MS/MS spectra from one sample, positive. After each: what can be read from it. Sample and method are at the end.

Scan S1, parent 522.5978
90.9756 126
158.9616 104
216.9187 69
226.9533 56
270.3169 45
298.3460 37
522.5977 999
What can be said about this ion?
Likely inorganic or metal-containing ion. Retention 11.8 min.

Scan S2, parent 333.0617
130.9994 345
149.0106 259
151.0069 163 C5H3N4S+
167.0204 55
169.0170 110 C5H5N4OS+
244.9911 57
333.0614 999 precursor
Annotation?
Likely Sulfadimethoxine, COc1cc(NS(=O)(=O)c2ccc(N)cc2)nc(OC)n1 (C12H14N4O4S, [M+Na]+). Likely class: Benzene and substituted derivatives. This ion alone may not settle the call. Retention 3.8 min.

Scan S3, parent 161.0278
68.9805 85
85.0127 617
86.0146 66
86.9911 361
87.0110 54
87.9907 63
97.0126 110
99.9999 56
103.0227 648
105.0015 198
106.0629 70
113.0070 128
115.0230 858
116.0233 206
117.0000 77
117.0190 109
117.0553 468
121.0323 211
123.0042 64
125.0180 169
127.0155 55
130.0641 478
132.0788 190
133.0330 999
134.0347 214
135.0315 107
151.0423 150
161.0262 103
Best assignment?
Losses from the precursor: CO to 133.0330, CH2O2 to 115.0230, CH2O2 + H2O to 97.0126. Retention 0.2 min.

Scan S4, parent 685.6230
105.0684 127 C8H9+
131.0851 27
190.9006 127
355.2971 88 C25H39O+
356.3018 28
367.2988 28
384.3252 758 C26H42NO+
385.3304 207
386.3413 999 C26H44NO+
387.3441 366
388.3516 35
401.3518 237 C26H45N2O+
402.3556 78
403.3674 233 C26H47N2O+
404.3693 62
667.6136 209 C44H79N2O2+ (loss of H2O)
668.6176 117
669.6247 20
What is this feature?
Ion formula probably C44H81N2O3+. Retention 10.5 min.
Possible structures for C44H80N2O3 [M+H]+ (probability): CCCCCCCCCCCCCCCCCC(=O)NCc1cccc(CNC(=O)CCCCCCCCCCC(O)CCCCCC)c1, p=0.26; none of these, p=0.74

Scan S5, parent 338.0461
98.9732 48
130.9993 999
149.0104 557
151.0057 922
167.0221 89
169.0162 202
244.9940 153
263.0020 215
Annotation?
No confident match or formula. Retention 2.4 min.

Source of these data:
Instrument: maXis
Study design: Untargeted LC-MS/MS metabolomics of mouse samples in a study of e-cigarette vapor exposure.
Run type: blank
Method: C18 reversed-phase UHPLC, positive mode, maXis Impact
Data set: SEED - - E-cig
